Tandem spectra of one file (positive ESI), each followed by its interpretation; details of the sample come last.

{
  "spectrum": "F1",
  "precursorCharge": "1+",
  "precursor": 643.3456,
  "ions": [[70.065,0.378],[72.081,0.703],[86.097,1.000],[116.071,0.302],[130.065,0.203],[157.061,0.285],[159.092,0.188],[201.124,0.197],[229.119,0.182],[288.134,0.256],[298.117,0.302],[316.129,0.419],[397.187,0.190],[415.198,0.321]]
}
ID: Low-mass fragments fit 159.092 C10H11N2+, 157.061 C6H9N2O3+, 130.065 C9H8N+, 116.071 C5H10NO2+, 86.097 C5H12N+, 72.081 C4H10N+, 70.065 C4H8N+. RT 2.5 min.

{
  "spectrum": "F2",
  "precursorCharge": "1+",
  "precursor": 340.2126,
  "ions": [[67.055,0.178,"C5H7+"],[79.054,0.181,"C6H7+"],[81.070,0.201,"C6H9+"],[91.054,0.164,"C7H7+"],[93.070,0.183,"C7H9+"],[107.086,0.206,"C8H11+"],[109.065,0.210,"C7H9O+"],[109.101,0.711,"C8H13+"],[130.050,0.252,"C5H8NO3+"],[135.080,0.255,"C9H11O+"],[200.092,1.000,"C9H14NO4+"],[264.159,0.260,"C15H22NO3+ (loss of C3H8O2)"],[322.202,0.217,"C18H28NO4+ (loss of H2O)"],[340.214,0.669,"C18H30NO5+ (precursor)"]]
}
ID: Best ion formula, uncertain: C18H30NO5+. (p = 0.78). RT 3.0 min.

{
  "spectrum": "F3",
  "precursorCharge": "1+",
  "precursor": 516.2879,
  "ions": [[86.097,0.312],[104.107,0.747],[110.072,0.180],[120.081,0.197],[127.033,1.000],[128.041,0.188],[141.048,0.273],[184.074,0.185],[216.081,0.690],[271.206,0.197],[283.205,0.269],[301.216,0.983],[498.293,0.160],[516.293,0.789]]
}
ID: Tentative formulas, best first: C28H42N3O4S+ (96% of fragment height). Low-mass fragments fit 120.081 C8H10N+, 104.107 C5H14NO+, 86.097 C5H12N+. RT 3.1 min.

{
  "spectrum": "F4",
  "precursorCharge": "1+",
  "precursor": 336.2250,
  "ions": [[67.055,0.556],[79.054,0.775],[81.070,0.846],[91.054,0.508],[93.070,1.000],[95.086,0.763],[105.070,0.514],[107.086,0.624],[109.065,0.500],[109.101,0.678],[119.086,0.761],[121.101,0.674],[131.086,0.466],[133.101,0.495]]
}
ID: Best ion formula, uncertain: C20H31O4+. The selected precursor is its M+1 isotope peak. (p = 0.84). RT 3.9 min.

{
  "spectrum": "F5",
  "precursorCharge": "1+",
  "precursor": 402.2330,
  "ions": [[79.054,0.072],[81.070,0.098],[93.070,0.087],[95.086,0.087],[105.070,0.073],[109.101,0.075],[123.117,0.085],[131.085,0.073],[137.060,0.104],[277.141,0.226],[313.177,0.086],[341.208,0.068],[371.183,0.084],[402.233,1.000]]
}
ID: Low-mass fragments fit 131.085 C10H11+, 123.117 C9H15+, 109.101 C8H13+, 105.070 C8H9+, 95.086 C7H11+, 93.070 C7H9+, 81.070 C6H9+, 79.054 C6H7+. RT 3.7 min.

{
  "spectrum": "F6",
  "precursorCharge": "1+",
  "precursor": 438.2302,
  "ions": [[70.065,0.647,"C4H8N+"],[72.081,0.343,"C4H10N+"],[84.081,0.416,"C5H10N+"],[86.096,1.000,"C5H12N+"],[93.070,0.396,"C7H9+"],[109.065,0.706,"C7H9O+"],[109.101,0.496,"C8H13+"],[110.071,0.488],[120.081,0.452,"C8H10N+"],[165.127,0.366,"C11H17O+"],[191.143,0.470,"C13H19O+"],[257.190,0.389,"C18H25O+"],[299.199,0.401,"C20H27O2+"],[317.210,0.940,"C20H29O3+"]]
}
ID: Best ion formula, uncertain: C23H36NO5S+. (p = 0.53). RT 2.5 min.

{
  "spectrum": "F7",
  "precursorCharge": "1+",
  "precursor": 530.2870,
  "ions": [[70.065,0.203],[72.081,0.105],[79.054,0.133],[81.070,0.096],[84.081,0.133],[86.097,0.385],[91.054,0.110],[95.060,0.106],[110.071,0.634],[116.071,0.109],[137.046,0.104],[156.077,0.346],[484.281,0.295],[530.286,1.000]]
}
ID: Tentative formulas, best first: C28H40N3O7+ (96% of fragment height). Losses from the precursor: CH2O2 to 484.281. Low-mass fragments fit 116.071 C5H10NO2+, 95.060 C5H7N2+, 91.054 C7H7+, 86.097 C5H12N+, 84.081 C5H10N+, 81.070 C6H9+, 79.054 C6H7+, 72.081 C4H10N+, 70.065 C4H8N+. RT 2.7 min.

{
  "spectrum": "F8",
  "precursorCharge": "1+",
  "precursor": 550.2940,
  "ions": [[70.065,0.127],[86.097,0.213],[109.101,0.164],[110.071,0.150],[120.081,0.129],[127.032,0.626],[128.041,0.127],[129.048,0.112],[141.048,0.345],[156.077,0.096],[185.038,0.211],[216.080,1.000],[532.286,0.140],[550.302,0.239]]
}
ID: Tentative formulas, best first: C28H44N3O6S+ (97% of fragment height). Losses from the precursor: H2O to 532.286. Low-mass fragments fit 120.081 C8H10N+, 109.101 C8H13+, 86.097 C5H12N+, 70.065 C4H8N+. RT 2.4 min.

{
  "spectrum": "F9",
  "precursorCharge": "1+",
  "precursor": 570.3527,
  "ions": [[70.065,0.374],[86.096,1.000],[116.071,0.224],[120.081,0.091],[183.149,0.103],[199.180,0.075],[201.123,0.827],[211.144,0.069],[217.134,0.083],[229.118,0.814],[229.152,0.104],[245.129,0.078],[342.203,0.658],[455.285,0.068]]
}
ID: Low-mass fragments fit 120.081 C8H10N+, 116.071 C5H10NO2+, 86.096 C5H12N+, 70.065 C4H8N+. RT 2.4 min.

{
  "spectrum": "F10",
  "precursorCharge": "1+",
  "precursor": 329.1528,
  "ions": [[69.070,0.141,"C5H9+"],[70.065,0.074,"C4H8N+"],[84.081,0.079,"C5H10N+"],[86.096,0.108,"C5H12N+"],[89.060,0.076],[109.101,0.183,"C8H13+"],[120.081,0.075,"C8H10N+"],[144.102,0.519,"C7H14NO2+"],[145.106,0.081],[184.043,0.378,"C8H10NO2S+"],[190.107,0.144,"C8H16NO4+"],[194.100,0.164,"C11H16NS+"],[208.133,0.191,"C12H18NO2+"],[240.105,1.000,"C12H18NO2S+ (loss of C3H7NO2)"]]
}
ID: Best ion formula, uncertain: C15H25N2O4S+. (p = 0.57). RT 2.5 min.

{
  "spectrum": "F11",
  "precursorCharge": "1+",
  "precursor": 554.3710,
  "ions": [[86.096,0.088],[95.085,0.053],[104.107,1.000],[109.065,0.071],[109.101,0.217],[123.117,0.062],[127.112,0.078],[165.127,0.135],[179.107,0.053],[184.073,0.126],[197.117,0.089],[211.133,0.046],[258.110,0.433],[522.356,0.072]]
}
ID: Low-mass fragments fit 165.127 C11H17O+, 123.117 C9H15+, 109.101 C8H13+, 109.065 C7H9O+, 104.107 C5H14NO+, 95.085 C7H11+, 86.096 C5H12N+. RT 4.1 min.

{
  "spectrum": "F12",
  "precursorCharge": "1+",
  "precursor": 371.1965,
  "ions": [[67.055,0.064,"C5H7+"],[69.070,0.028],[71.049,0.036,"C4H7O+"],[86.097,0.031],[89.060,0.039],[109.101,0.841,"C8H13+"],[110.104,0.034],[127.112,0.084,"C8H15O+"],[181.076,0.060,"C12H9N2+"],[199.087,0.065,"C12H11N2O+"],[245.092,0.584,"C13H13N2O3+"],[246.095,0.038],[298.180,0.027],[371.197,1.000,"C21H27N2O4+ (precursor)"]]
}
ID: Best ion formula, uncertain: C21H27N2O4+. (p = 0.53). RT 2.6 min.

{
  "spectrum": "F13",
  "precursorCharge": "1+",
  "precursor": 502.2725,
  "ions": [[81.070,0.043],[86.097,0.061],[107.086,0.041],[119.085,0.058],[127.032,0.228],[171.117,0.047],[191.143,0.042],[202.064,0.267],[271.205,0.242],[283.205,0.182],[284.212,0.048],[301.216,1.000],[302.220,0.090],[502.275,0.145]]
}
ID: Tentative formulas, best first: C27H40N3O4S+ (100% of fragment height). Low-mass fragments fit 119.085 C9H11+, 86.097 C5H12N+. RT 2.8 min.

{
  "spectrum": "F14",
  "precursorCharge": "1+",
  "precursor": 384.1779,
  "ions": [[59.050,0.186,"C3H7O+"],[67.055,0.128,"C5H7+"],[79.054,0.130,"C6H7+"],[81.070,0.269,"C6H9+"],[91.054,0.132,"C7H7+"],[93.070,0.145,"C7H9+"],[95.049,0.193,"C6H7O+"],[95.086,0.178,"C7H11+"],[107.086,0.132,"C8H11+"],[109.065,0.189,"C7H9O+"],[109.101,0.235,"C8H13+"],[121.101,0.129,"C9H13+"],[246.074,0.996,"C11H13NNaO4+"],[384.177,1.000,"C20H27NNaO5+ (precursor)"]]
}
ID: Best ion formula, uncertain: C20H27NNaO5+. (p = 0.53). RT 2.7 min.

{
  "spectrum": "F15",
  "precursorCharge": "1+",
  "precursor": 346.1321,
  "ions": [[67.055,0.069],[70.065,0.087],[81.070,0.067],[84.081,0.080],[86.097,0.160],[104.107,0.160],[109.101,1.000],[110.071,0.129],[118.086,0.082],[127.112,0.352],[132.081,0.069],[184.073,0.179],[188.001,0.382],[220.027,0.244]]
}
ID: Tentative formulas, best first: C15H24NO6S+ (92% of fragment height). Low-mass fragments fit 132.081 C9H10N+, 127.112 C8H15O+, 118.086 C5H12NO2+, 109.101 C8H13+, 104.107 C5H14NO+, 86.097 C5H12N+, 84.081 C5H10N+, 81.070 C6H9+, 70.065 C4H8N+, 67.055 C5H7+. RT 2.5 min.

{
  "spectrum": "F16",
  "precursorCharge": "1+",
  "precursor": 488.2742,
  "ions": [[67.055,0.049,"C5H7+"],[79.054,0.093,"C6H7+"],[81.070,0.057,"C6H9+"],[86.096,0.052,"C5H12N+"],[87.044,0.053,"C4H7O2+"],[91.054,0.091,"C7H7+"],[95.060,0.044,"C5H7N2+"],[95.086,0.052,"C7H11+"],[105.070,0.048,"C8H9+"],[110.071,0.377,"C5H8N3+"],[119.086,0.050,"C9H11+"],[156.077,0.177,"C6H10N3O2+"],[442.270,0.289,"C25H36N3O4+ (loss of CH2O2)"],[488.276,1.000,"C26H38N3O6+ (precursor)"]]
}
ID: Best ion formula, uncertain: C26H38N3O6+. (p = 0.55). RT 2.9 min.

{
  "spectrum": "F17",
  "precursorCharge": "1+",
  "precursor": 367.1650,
  "ions": [[91.056,0.031],[93.071,0.033],[117.072,0.040],[131.087,0.044],[191.143,0.033],[261.138,0.039],[287.154,0.041,"C20H19N2+ (loss of CH4O4)"],[303.149,0.167,"C20H19N2O+ (loss of CH2O2 + H2O)"],[307.143,0.142,"C19H19N2O2+ (loss of C2H4O2)"],[321.159,0.161,"C20H21N2O2+ (loss of CH2O2)"],[331.144,0.153,"C21H19N2O2+ (loss of 2 H2O)"],[349.155,1.000,"C21H21N2O3+ (loss of H2O)"],[350.158,0.110],[367.165,0.368,"C21H23N2O4+ (precursor)"]]
}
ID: Ion C21H23N2O4+, likely [M+H]+ of C21H22N2O4; structure open. (p = 0.78). RT 3.9 min.

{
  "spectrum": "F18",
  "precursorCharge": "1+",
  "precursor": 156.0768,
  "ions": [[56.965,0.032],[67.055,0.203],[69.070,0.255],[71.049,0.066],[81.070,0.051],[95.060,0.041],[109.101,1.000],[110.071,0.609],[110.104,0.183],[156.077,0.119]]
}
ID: Ion C6H10N3O2+, likely [M+H]+ of C6H9N3O2; structure open. RT 2.4 min.

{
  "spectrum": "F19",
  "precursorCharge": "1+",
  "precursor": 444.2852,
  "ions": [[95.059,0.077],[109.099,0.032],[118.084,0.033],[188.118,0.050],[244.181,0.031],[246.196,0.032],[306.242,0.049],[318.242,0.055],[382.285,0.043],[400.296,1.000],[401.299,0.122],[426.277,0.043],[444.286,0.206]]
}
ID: Tentative formulas, best first: C25H38N3O4+ (63% of fragment height). Losses from the precursor: CO2 to 400.296. RT 3.2 min.

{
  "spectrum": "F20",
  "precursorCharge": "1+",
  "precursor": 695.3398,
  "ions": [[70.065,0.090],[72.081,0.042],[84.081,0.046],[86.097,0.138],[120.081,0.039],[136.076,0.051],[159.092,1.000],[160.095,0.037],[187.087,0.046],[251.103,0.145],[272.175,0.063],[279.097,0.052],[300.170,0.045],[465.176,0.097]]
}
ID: Low-mass fragments fit 159.092 C10H11N2+, 136.076 C8H10NO+, 86.097 C5H12N+, 70.065 C4H8N+. RT 2.6 min.

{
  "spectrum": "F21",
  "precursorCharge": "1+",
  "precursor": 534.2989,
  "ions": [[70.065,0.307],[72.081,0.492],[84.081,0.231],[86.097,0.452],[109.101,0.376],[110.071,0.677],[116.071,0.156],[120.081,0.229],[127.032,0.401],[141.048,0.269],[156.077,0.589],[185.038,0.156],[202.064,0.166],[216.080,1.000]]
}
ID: Tentative formulas, best first: C28H44N3O5S+ (96% of fragment height). Low-mass fragments fit 120.081 C8H10N+, 116.071 C5H10NO2+, 109.101 C8H13+, 86.097 C5H12N+, 84.081 C5H10N+, 72.081 C4H10N+, 70.065 C4H8N+. RT 2.5 min.

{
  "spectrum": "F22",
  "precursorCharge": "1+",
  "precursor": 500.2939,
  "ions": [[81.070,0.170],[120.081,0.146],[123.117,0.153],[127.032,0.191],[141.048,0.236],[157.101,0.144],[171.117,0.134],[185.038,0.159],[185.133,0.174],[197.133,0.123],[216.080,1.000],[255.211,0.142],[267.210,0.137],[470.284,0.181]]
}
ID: Tentative formulas, best first: C28H42N3O3S+ (96% of fragment height). Losses from the precursor: CH2O to 470.284. Low-mass fragments fit 171.117 C13H15+, 157.101 C12H13+, 123.117 C9H15+, 120.081 C8H10N+, 81.070 C6H9+. RT 3.2 min.

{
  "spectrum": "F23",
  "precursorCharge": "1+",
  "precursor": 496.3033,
  "ions": [[60.081,0.041,"C3H10N+"],[67.055,0.035],[81.070,0.046,"C6H9+"],[86.096,0.220,"C5H12N+"],[93.070,0.035],[95.086,0.045,"C7H11+"],[104.107,1.000,"C5H14NO+"],[109.101,0.048,"C8H13+"],[125.000,0.054,"C2H6O4P+"],[132.101,0.035],[137.046,0.045],[184.073,0.302,"C5H15NO4P+"],[478.336,0.037],[496.302,0.126,"C23H47NO8P+ (precursor)"]]
}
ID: Tentatively the lipid LPC 15:1;O (C23H46NO8P, [M+H]+). (p = 0.83). RT 3.3 min.

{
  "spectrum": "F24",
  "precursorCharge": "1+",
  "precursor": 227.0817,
  "ions": [[86.097,0.037],[93.070,0.050],[107.085,0.039],[117.070,0.061,"C9H9+"],[135.080,0.107],[163.075,0.045],[167.060,0.038],[177.091,0.060],[185.071,1.000,"C11H9N2O+ (loss of C2H2O)"],[186.075,0.053],[195.101,0.032],[213.066,0.852,"C12H9N2O2+ (loss of CH2)"],[214.069,0.043],[227.082,0.772,"C13H11N2O2+ (precursor)"]]
}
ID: Tentatively methyl 9H-pyrido[3,4-b]indole-3-carboxylate, COC(=O)c1cc2c(cn1)[nH]c1ccccc12 (C13H10N2O2, [M+H]+). (p = 0.59). RT 2.4 min.
Chance of each structure for C13H10N2O2 [M+H]+: methyl 9H-pyrido[3,4-b]indole-3-carboxylate, COC(=O)c1cc2c(cn1)[nH]c1ccccc12, p=59%; COC(=O)c1nccc2c1[nH]c1ccccc12, p=12%; not listed, p=29%

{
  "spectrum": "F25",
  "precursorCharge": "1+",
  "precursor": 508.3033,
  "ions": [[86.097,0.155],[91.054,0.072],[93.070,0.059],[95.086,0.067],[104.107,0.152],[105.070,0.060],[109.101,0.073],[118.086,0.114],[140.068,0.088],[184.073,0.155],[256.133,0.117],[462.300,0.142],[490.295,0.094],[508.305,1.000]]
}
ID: Tentative formulas, best first: C31H42NO5+ (95% of fragment height). If C31H42NO5+: peaks explained: 490.295 C31H40NO4+, 462.300 C30H40NO3+, 256.133 C16H18NO2+, 118.086 C5H12NO2+, 109.101 C8H13+, 105.070 C8H9+, 104.107 C5H14NO+, 95.086 C7H11+, 93.070 C7H9+, 91.054 C7H7+, 86.097 C5H12N+. Losses from the precursor: H2O to 490.295, CH2O2 to 462.300. RT 3.2 min.

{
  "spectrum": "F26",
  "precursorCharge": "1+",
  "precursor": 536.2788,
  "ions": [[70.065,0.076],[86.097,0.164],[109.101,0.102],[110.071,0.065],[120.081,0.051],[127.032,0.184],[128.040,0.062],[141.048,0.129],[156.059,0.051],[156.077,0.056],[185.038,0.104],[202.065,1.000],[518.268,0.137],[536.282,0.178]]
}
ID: Tentative formulas, best first: C27H42N3O6S+ (100% of fragment height). Losses from the precursor: H2O to 518.268. Low-mass fragments fit 120.081 C8H10N+, 109.101 C8H13+, 86.097 C5H12N+, 70.065 C4H8N+. RT 2.4 min.

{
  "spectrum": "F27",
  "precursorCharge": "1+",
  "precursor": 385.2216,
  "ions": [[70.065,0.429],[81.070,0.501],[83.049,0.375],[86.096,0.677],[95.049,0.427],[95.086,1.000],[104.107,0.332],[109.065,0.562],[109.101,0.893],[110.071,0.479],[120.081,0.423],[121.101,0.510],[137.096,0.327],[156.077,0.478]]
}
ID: Low-mass fragments fit 137.096 C9H13O+, 121.101 C9H13+, 120.081 C8H10N+, 109.101 C8H13+, 109.065 C7H9O+, 104.107 C5H14NO+, 95.086 C7H11+, 95.049 C6H7O+, 86.096 C5H12N+, 83.049 C5H7O+, 81.070 C6H9+, 70.065 C4H8N+. RT 2.5 min.

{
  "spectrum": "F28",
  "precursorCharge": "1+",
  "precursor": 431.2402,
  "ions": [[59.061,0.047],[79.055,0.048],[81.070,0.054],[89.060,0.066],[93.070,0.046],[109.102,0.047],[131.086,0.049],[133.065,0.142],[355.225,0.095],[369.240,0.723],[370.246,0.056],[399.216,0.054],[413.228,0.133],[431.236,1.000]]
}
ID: Tentative formulas, best first: C23H36NaO6+ (96% of fragment height); C18H40O9P+ (96% of fragment height). The first would be C23H36O6 as [M+Na]+. If C23H36NaO6+: peaks explained: 413.228 C23H34NaO5+, 399.216 C22H32NaO5+, 369.240 C22H34NaO3+, 133.065 C9H9O+, 131.086 C10H11+, 109.102 C8H13+, 93.070 C7H9+, 81.070 C6H9+, 79.055 C6H7+. RT 4.1 min.

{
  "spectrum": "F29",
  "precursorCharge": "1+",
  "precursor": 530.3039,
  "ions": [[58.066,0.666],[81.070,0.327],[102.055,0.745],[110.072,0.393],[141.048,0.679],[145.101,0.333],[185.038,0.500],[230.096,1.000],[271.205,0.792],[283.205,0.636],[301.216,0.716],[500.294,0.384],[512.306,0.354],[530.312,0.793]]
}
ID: Tentative formulas, best first: C29H44N3O4S+ (96% of fragment height). Losses from the precursor: CH2O to 500.294. Low-mass fragments fit 145.101 C11H13+, 102.055 C4H8NO2+, 81.070 C6H9+, 58.066 C3H8N+. RT 3.0 min.

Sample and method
Source given for the study: environmental samples
Acquired on: Q Exactive
Preparation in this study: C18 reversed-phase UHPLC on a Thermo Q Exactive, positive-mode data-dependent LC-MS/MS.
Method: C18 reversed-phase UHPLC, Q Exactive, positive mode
Title: EMP 500 Metabolomics
